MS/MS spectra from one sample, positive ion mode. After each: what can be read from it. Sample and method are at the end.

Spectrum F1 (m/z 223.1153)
vs (> 70 %): 223.115 [C13H19OS+ (precursor)]
m (10–30 %): 177.073 [C11H13S+ loss of C2H6O]; 163.058 [C10H11S+ loss of C3H8O]; 206.112 [C13H18S+•]; 149.042 [C9H9S+ loss of C4H10O]
w (≤ 10 %): 172.125 [C13H16+•]; 190.081 [C12H14S+•]; 173.132 [C13H17+ loss of H2OS]; 205.105 [C13H17S+ loss of H2O]; 176.066 [C11H12S+•]; 155.975; 200.972; 113.964; 177.957; 159.969; 141.959; 165.073 [C10H13S+ loss of C3H6O]; 162.050; 178.076; 131.086 [C10H11+ loss of C3H8OS]; 73.029; 149.023
Annotation?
Ion C13H19OS+, likely [M+H]+ of C13H18OS; structure open. Elutes at 195 s.

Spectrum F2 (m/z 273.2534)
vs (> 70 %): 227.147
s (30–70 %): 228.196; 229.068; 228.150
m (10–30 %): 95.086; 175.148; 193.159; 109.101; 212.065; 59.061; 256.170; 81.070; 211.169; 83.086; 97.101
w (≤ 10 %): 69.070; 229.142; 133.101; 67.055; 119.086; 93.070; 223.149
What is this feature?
Neutral losses: C2H7N to 228.196. Small ions: 109.101 C8H13+, 97.101 C7H13+, 95.086 C7H11+, 83.086 C6H11+, 69.070 C5H9+, 67.055 C5H7+, 59.061 C2H7N2+. No formula scored well. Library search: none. Elutes at 196 s.

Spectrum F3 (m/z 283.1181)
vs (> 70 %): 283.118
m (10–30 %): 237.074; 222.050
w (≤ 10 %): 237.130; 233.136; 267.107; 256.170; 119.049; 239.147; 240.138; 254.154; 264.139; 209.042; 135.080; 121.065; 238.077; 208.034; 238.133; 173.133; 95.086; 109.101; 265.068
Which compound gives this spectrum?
Composition C14H19O6+; not identified further. A better scan would help confirm this. Elutes at 197 s.

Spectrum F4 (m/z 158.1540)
vs (> 70 %): 158.154 [C9H20NO+ (precursor)]
s (30–70 %): 102.091 [C5H12NO+ loss of C4H8]
m (10–30 %): 57.070 [C4H9+]
w (≤ 10 %): 76.928; 55.935; 128.951; 125.003; 146.961; 135.946; 153.956; 97.008; 106.992; 125.961; 116.107; 74.931; 103.095
Identity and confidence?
Ion C9H20NO+, likely [M+H]+ of C9H19NO; structure open. Elutes at 197 s.
Candidates for C9H19NO [M+H]+, with the chance of each: 3-methyl-N-(2-methylpropyl)butanamide, CC(C)CNC(=O)CC(C)C (0.06) | N-(2-methylpropyl)pentanamide, CCCCC(=O)NCC(C)C (0.06) | N,N-dibutylformamide, CCCCN(C=O)CCCC (0.05) | other (0.83)

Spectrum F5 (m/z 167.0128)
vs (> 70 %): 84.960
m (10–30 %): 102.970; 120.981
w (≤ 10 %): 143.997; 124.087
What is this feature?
Reads as inorganic or metal-containing ion. Elutes at 198 s.

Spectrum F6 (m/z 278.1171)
vs (> 70 %): 250.123 [C17H16NO+ loss of CO]; 232.112 [C17H14N+ loss of CH2O2]
m (10–30 %): 237.129; 278.119 [C18H16NO2+ (precursor)]; 217.089 [C16H11N+•]
w (≤ 10 %): 234.128 [C17H16N+ loss of CO2]; 260.106; 251.126; 233.116; 260.143; 107.073; 219.104; 235.100; 261.154; 208.113; 229.160; 95.085; 218.097; 232.878; 259.115
What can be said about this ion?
Ion C18H16NO2+, likely [M+H]+ of C18H15NO2; structure open. Elutes at 198 s.

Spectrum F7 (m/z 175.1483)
vs (> 70 %): 151.938; 175.148 [C13H19+ (precursor)]
s (30–70 %): 69.070 [C5H9+]; 77.006; 133.927; 83.086 [C6H11+ loss of C7H8]; 74.931
m (10–30 %): 133.101 [C10H13+ loss of C3H6]; 92.900; 119.086 [C9H11+ loss of C4H8]; 81.070 [C6H9+ loss of C7H10]; 147.117 [C11H15+ loss of C2H4]; 57.070 [C4H9+]; 55.055 [C4H7+]; 93.070 [C7H9+ loss of C6H10]; 133.968; 95.086 [C7H11+ loss of C6H8]; 91.021; 62.990; 105.070 [C8H9+ loss of C5H10]; 87.044; 97.101 [C7H13+ loss of C6H6]
Identity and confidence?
Best ion formula, uncertain: C13H19+. Elutes at 199 s.

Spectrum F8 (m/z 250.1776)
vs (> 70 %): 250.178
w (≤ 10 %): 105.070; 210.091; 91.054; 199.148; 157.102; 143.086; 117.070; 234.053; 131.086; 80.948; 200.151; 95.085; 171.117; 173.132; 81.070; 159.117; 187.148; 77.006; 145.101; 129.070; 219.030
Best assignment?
Composition C13H25NNaO2+; not identified further. This ion alone may not settle the call. Elutes at 199 s.

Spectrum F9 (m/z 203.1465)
vs (> 70 %): 203.146 [C11H23OS+ (precursor)]
m (10–30 %): 69.070 [C5H9+]; 83.086 [C6H11+]; 77.006 [C2H5OS+]; 97.101 [C7H13+]; 71.086 [C5H11+]; 57.070 [C4H9+]
w (≤ 10 %): 62.990 [CH3OS+]; 91.021 [C3H7OS+]; 55.055 [C4H7+]; 85.101 [C6H13+]; 95.086 [C7H11+]; 119.053 [C5H11OS+ loss of C6H12]; 111.117 [C8H15+ loss of C3H8OS]; 105.037 [C4H9OS+ loss of C7H14]; 121.068 [C5H13OS+ loss of C6H10]; 133.068 [C6H13OS+ loss of C5H10]; 184.112; 73.011 [C3H5S+]; 81.070 [C6H9+]; 67.055 [C5H7+]; 125.133 [C9H17+ loss of C2H6OS]
Identity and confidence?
Ion C11H23OS+, likely [M+H]+ of C11H22OS; structure open. Elutes at 200 s.

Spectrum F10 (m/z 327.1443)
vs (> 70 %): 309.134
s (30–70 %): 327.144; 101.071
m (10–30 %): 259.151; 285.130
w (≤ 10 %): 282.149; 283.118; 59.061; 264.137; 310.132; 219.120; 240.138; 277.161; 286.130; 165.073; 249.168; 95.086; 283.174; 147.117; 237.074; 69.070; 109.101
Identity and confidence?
Neutral losses: H2O to 309.134. Small ions: 101.071 C4H9N2O+, 59.061 C2H7N2+. Formula candidates: C17H19N4O3+ 0.10. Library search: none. Elutes at 200 s.

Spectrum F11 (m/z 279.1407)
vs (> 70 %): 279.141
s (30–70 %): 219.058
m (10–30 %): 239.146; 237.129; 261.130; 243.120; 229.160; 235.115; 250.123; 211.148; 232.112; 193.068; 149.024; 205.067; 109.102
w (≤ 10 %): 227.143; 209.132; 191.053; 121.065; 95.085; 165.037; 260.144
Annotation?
Neutral losses: H2O to 261.130, 2 H2O to 243.120. Small ions: 121.065 C8H9O+, 109.102 C8H13+, 95.085 C7H11+. No formula scored well. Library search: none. Elutes at 200 s.

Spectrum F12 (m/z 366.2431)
vs (> 70 %): 366.243 [C24H32NO2+ (precursor)]
m (10–30 %): 348.233 [C24H30NO+ loss of H2O]; 101.071
w (≤ 10 %): 59.061; 321.096; 123.117 [C9H15+]; 338.248 [C23H32NO+ loss of CO]; 81.070 [C6H9+]; 321.189; 109.101 [C8H13+]; 320.200; 83.086 [C6H11+]; 297.101; 95.086 [C7H11+]; 174.992; 320.235; 80.948; 116.016; 193.002; 266.154 [C18H20NO+]; 119.086 [C9H11+]; 348.196
What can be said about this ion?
Best ion formula, uncertain: C24H32NO2+. Elutes at 200 s.
Candidates for C24H31NO2 [M+H]+, with the chance of each: CC12CCC(O)CC1=CCC1C2CCC2(C)C(c3ccc[n+]([O-])c3)=CCC12 (0.13) | CC12CCC3C(CC4OC45CC(O)CCC35C)C1CC=C2c1cccnc1 (0.11) | other (0.76)

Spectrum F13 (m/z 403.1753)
vs (> 70 %): 119.049 [C8H7O+]
m (10–30 %): 384.235
w (≤ 10 %): 403.172 [C22H27O7+ (precursor)]; 385.241; 69.034 [C4H5O+]; 283.118 [C14H19O6+]; 111.044 [C6H7O2+]; 294.185; 81.034 [C5H5O+]; 120.053; 265.106; 83.049 [C5H7O+]; 129.055 [C6H9O3+]; 105.070 [C8H9+]; 252.174; 309.208
What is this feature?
Ion C22H27O7+, likely [M+H]+ of C22H26O7; structure open. Likely class: Benzene and substituted derivatives. Elutes at 201 s.

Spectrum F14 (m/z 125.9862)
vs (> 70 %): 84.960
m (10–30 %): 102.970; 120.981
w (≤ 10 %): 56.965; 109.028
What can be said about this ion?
Probably not a sample metabolite as such: calcium adduct ion, CaC3H4NO2+. Elutes at 202 s.

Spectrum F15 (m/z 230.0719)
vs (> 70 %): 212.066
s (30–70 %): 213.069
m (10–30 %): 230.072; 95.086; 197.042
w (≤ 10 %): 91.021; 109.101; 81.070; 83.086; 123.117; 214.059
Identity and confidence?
No formula scored well. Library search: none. Elutes at 202 s.

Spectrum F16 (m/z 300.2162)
vs (> 70 %): 74.097
m (10–30 %): 193.138
w (≤ 10 %): 123.117 [C9H15+]; 102.091; 227.052; 227.147; 241.067; 255.084; 81.070 [C6H9+]; 95.085 [C7H11+]; 202.108 [C9H16NO4+ loss of C7H14]; 216.123 [C10H18NO4+ loss of C6H12]; 284.123; 282.185; 72.081; 57.071; 69.070; 283.115
Best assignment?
Composition C16H30NO4+; not identified further. A better scan would help confirm this. Elutes at 203 s.

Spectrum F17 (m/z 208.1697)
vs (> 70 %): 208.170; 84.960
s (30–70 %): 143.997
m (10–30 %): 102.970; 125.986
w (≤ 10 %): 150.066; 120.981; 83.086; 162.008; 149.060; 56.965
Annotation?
Best ion formula, uncertain: C13H22NO+. This ion alone may not settle the call. Some main peaks are unassigned, so the spectrum may be mixed. Elutes at 203 s.

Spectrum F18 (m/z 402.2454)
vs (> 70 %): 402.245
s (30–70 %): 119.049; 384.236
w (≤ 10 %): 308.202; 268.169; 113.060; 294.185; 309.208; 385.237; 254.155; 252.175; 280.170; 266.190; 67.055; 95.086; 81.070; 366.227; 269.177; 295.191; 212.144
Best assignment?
Neutral losses: H2O to 384.236. Formula candidates: C24H36NO2S+ 0.85. The first would be C24H35NO2S as [M+H]+. If C24H36NO2S+: fragments: 384.236 C24H34NOS+, 308.202 C21H26NO+, 294.185 C20H24NO+, 280.170 C19H22NO+, 268.169 C18H22NO+, 266.190 C19H24N+, 254.155 C17H20NO+, 252.175 C18H22N+, 119.049 C8H7O+, 113.060 C6H9O2+, 95.086 C7H11+, 81.070 C6H9+, 67.055 C5H7+. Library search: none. Elutes at 204 s.

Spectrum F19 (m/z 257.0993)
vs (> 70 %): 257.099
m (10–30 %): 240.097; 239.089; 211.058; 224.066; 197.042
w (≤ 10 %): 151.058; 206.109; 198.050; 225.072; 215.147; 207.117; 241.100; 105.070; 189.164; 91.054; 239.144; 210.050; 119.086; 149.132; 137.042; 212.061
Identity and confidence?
Neutral losses: H2O to 239.089, C2H6O to 211.058. Formula candidates: C16H17OS+ 0.74; C10H18NaO6+ 0.17. If C16H17OS+: fragment formulas: 239.089 C16H15S+, 211.058 C14H11S+, 207.117 C16H15+, 197.042 C13H9S+, 151.058 C9H11S+, 137.042 C8H9S+, 119.086 C9H11+, 105.070 C8H9+, 91.054 C7H7+. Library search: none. Elutes at 204 s.

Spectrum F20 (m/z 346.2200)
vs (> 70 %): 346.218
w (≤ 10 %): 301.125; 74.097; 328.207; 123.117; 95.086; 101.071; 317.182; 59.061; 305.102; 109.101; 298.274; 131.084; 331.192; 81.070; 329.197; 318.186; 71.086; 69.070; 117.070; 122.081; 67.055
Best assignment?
Small ions: 123.117 C9H15+, 122.081 C4H12NO3+, 117.070 C9H9+, 109.101 C8H13+, 101.071 C4H9N2O+, 95.086 C7H11+, 81.070 C6H9+, 74.097 C4H12N+, 71.086 C5H11+, 69.070 C5H9+, 67.055 C5H7+, 59.061 C2H7N2+. No formula scored well. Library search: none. Elutes at 205 s.

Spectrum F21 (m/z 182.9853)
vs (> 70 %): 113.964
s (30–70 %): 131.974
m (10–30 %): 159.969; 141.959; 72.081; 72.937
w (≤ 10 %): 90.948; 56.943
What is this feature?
Reads as inorganic or metal-containing ion. Elutes at 205 s.

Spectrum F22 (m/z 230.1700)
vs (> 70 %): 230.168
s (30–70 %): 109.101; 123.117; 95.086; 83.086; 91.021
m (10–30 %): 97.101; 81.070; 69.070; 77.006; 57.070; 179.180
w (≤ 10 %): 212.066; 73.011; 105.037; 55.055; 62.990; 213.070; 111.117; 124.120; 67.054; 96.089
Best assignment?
Small ions: 123.117 C9H15+, 111.117 C8H15+, 109.101 C8H13+, 97.101 C7H13+, 95.086 C7H11+, 83.086 C6H11+, 81.070 C6H9+, 69.070 C5H9+, 67.054 C5H7+, 57.070 C4H9+, 55.055 C4H7+. No formula scored well. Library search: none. Elutes at 206 s.

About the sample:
Source given for the study: environmental samples
Acquired on: Q Exactive
Preparation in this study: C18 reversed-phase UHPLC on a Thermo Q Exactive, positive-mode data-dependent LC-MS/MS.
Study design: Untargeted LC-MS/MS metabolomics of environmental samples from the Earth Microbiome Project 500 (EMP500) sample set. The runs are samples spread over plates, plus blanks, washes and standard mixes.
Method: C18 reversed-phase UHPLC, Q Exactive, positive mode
Project: EMP 500 Metabolomics
